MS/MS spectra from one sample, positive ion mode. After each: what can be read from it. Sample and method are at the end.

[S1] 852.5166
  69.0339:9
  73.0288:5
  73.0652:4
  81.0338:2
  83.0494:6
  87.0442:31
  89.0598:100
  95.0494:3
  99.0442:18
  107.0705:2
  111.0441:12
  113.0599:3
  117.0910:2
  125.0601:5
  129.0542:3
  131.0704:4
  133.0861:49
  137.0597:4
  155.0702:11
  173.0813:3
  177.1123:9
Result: No confident match or formula. It comes off at 4.5 min.

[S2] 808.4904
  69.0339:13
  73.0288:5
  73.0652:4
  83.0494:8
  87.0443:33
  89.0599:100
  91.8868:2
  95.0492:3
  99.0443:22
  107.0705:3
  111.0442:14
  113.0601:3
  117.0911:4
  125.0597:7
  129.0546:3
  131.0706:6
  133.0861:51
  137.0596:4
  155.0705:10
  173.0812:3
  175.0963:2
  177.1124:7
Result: Unassigned. It comes off at 4.4 min.

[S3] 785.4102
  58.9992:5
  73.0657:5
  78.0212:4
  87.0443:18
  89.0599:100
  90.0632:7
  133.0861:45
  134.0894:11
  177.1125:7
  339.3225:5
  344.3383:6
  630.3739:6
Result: No confident match or formula. It comes off at 4.4 min.

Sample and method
Source: Mus musculus
MS platform: Q Exactive
Study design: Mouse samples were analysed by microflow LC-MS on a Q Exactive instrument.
Preparation in this study: Microflow LC on a Q Exactive.
Run details: method: microflow LC, Q Exactive
Data set: 07192021 samples QE data
